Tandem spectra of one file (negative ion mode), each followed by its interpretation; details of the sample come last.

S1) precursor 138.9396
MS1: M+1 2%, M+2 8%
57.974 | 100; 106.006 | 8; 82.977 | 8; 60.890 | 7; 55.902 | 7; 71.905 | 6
Reads as inorganic or metal-containing ion. (p = 0.65). Elutes at 1.1 min. CE 30.

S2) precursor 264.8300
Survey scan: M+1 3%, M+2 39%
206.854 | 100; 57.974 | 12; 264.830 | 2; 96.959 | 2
Reads as inorganic or metal-containing ion. A better scan would help confirm this. (p = 0.78). Elutes at 1.1 min. CE 30.

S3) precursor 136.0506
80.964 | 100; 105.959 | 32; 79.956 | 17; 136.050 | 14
Tentative composition C6H6N3O-. The spectrum may be mixed. Elutes at 1.0 min. CE 30.

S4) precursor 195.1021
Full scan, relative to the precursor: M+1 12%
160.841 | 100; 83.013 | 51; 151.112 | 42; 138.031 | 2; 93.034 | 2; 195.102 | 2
Tentative composition C11H15O3-. Much of the strong signal is not assigned to this ion. Elutes at 1.0 min. CE 30.

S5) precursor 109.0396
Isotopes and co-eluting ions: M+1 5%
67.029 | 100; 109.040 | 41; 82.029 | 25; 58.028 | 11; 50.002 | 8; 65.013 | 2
Losses from the precursor: HCN to 82.029, C2H2O to 67.029. Fragments with one fitting formula: 82.029 C4H4NO-, 67.029 C3H3N2-. No formula scored well. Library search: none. Elutes at 1.0 min. CE 30.

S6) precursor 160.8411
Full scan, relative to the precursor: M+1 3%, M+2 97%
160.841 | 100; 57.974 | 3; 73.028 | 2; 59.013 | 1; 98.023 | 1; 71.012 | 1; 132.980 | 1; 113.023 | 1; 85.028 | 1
Reads as inorganic or metal-containing ion. A better scan would help confirm this. (p = 0.78). Elutes at 1.1 min. CE 30.

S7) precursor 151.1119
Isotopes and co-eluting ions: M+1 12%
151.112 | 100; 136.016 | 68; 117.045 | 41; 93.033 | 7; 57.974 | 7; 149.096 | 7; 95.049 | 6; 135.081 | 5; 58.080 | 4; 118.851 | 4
Tentative composition C10H15O-. Elutes at 1.0 min. CE 30.

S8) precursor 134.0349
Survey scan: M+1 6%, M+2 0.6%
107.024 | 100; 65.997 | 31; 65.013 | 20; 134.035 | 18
Likely formula C6H5N3O ([M-H]-, ion C6H4N3O-). (p = 0.77). Elutes at 1.0 min. CE 30.
Peaks: 134.035: C6H4N3O- precursor; 107.024: C5H3N2O- loss of HCN; 65.997: C3NO- loss of C3H4N2; 65.013: C3HN2- loss of C3H3NO
Candidates for C6H5N3O [M-H]-, with the chance of each: 1H-pyrrolo[3,4-c]oxazin-3-imine, N=c1cc2cncc-2[nH]o1: 7%; cyclopenta[c][1,2,5]oxadiazol-3-ylmethanimine, N=Cn1onc2cccc1-2: 7%; 1H-pyrrolo[3,2-c]oxazin-3-imine, N=c1cc2nccc-2[nH]o1: 5%; pyrrolo[3,2-c][1,2]oxazol-1-ylmethanimine, N=Cn1occ2nccc1-2: 3%; none of these: 78%

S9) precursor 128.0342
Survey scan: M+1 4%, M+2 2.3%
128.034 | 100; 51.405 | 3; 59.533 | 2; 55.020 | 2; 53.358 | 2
Tentative composition C5H6NO3-. A better scan would help confirm this. Elutes at 1.0 min. CE 30.

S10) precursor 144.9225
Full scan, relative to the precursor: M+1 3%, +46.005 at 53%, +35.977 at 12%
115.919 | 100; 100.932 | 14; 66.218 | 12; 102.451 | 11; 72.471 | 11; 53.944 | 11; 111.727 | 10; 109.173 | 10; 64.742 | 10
Reads as inorganic or metal-containing ion. A better scan would help confirm this. (p = 0.76). Elutes at 1.0 min. CE 30.

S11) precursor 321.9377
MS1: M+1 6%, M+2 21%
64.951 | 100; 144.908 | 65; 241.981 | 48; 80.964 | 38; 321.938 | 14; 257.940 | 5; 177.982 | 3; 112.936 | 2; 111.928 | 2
Reads as inorganic or metal-containing ion. (p = 0.80). Elutes at 1.1 min. CE 30.

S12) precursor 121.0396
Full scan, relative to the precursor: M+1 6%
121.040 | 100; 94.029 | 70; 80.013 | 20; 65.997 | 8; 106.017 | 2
Likely formula C6H6N2O ([M-H]-, ion C6H5N2O-). (p = 0.87). Elutes at 1.0 min. CE 30.
Peaks: 121.040: C6H5N2O- precursor; 94.029: C5H4NO- loss of HCN; 80.013: C4H2NO- loss of C2H3N; 65.997: C3NO- loss of C3H5N

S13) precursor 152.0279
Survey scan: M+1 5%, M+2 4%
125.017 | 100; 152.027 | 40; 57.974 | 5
Likely formula C6H7N3S ([M-H]-, ion C6H6N3S-). (p = 0.84). Elutes at 1.0 min. CE 30.
Peaks: 152.027: C6H6N3S- precursor; 125.017: C5H5N2S- loss of HCN; 57.974: CNS- loss of C5H6N2

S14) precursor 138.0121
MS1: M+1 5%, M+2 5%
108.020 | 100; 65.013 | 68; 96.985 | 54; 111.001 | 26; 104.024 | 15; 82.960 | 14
Losses from the precursor: HCN to 111.001, H2S to 104.024. No formula scored well. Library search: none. Elutes at 1.0 min. CE 30.

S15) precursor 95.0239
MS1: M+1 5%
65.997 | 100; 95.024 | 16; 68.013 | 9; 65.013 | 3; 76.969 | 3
Likely formula C4H4N2O ([M-H]-, ion C4H3N2O-). (p = 0.86). Elutes at 1.0 min. CE 30.
Peaks: 95.024: C4H3N2O- precursor; 68.013: C3H2NO- loss of HCN; 65.997: C3NO- loss of CH3N

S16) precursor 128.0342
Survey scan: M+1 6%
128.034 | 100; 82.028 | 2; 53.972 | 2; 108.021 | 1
Composition C5H6NO3-; not identified further. A better scan would help confirm this. Elutes at 1.1 min. CE 30.

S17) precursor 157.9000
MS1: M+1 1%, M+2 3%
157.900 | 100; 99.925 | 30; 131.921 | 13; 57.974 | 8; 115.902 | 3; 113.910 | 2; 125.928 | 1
Reads as inorganic or metal-containing ion. (p = 0.80). Elutes at 1.1 min. CE 30.

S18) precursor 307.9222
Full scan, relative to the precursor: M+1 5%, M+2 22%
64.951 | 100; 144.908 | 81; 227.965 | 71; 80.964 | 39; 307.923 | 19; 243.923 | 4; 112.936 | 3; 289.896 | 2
Reads as inorganic or metal-containing ion. (p = 0.80). Elutes at 1.1 min. CE 30.

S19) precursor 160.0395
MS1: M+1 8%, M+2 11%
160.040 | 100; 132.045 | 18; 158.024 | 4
Likely formula C9H7NO2 ([M-H]-, ion C9H6NO2-). A better scan would help confirm this. (p = 0.72). Elutes at 1.0 min. CE 30.
Peaks: 160.040: C9H6NO2- precursor; 132.045: C8H6NO- loss of CO

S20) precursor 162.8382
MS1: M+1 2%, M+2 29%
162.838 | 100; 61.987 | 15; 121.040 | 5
Reads as inorganic or metal-containing ion. A better scan would help confirm this. (p = 0.78). Elutes at 1.1 min. CE 30.

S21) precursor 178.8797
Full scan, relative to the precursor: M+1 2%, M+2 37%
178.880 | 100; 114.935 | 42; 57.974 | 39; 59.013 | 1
Reads as inorganic or metal-containing ion. (p = 0.80). Elutes at 1.1 min. CE 30.

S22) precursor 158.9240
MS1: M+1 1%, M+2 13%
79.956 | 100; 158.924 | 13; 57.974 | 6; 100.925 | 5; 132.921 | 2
Reads as inorganic or metal-containing ion. (p = 0.80). Elutes at 1.1 min. CE 30.

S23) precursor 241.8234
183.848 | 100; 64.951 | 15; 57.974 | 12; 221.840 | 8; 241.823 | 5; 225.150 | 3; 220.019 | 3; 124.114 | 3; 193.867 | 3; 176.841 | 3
Reads as inorganic or metal-containing ion. (p = 0.80). Elutes at 1.1 min. CE 30.

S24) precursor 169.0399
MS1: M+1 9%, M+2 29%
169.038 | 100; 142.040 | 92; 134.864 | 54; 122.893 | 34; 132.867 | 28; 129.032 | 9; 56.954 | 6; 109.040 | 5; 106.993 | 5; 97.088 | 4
Tentative composition C10H5N2O-. This ion alone may not settle the call. Much of the strong signal is not assigned to this ion. Elutes at 1.0 min. CE 30.

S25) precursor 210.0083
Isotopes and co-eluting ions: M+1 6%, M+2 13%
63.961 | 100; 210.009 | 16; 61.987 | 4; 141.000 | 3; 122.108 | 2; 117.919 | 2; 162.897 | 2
Tentative composition C5H8NO6S-. A better scan would help confirm this. (p = 0.75). Elutes at 1.0 min. CE 30.

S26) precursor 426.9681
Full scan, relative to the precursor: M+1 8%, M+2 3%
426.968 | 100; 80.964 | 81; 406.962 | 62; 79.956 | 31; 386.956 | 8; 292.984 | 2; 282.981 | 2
Reads as inorganic or metal-containing ion. (p = 0.80). Elutes at 1.1 min. CE 30.

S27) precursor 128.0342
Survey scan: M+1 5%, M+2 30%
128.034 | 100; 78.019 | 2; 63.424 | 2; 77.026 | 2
Tentative composition C5H6NO3-. A better scan would help confirm this. Elutes at 1.0 min. CE 30.

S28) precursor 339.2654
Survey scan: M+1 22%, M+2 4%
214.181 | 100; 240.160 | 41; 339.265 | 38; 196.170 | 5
Likely CUDA (internal standard), O=C(O)CCCCCCCCCCCNC(=O)NC1CCCCC1 or a close isomer (C19H36N2O3, [M-H]-). (p = 0.75). Elutes at 1.1 min. CE 30.
Peaks: 339.265: C19H35N2O3- precursor; 214.181: C12H24NO2- loss of C7H11NO; 196.170: C12H22NO- loss of C7H13NO2
Candidates for C19H36N2O3 [M-H]-, with the chance of each: CUDA (internal standard), O=C(O)CCCCCCCCCCCNC(=O)NC1CCCCC1: 75%; none of these: 25%

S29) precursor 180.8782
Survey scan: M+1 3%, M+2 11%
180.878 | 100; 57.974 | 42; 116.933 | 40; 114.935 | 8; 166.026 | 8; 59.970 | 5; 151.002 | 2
Reads as inorganic or metal-containing ion. (p = 0.80). Elutes at 1.1 min. CE 30.

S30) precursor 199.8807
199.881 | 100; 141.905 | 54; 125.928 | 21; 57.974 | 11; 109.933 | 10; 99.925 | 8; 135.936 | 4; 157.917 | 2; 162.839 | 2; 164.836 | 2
Reads as inorganic or metal-containing ion. (p = 0.80). Elutes at 1.1 min. CE 30.

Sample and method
Organism: Arabidopsis thaliana
Mass spectrometer: Thermo Q Exactive HF hybrid Orbitrap
Method: HILIC amide, negative mode
Material: plant tissue
Title: Arabidopsis Nit1 knockout metabolomics
Repository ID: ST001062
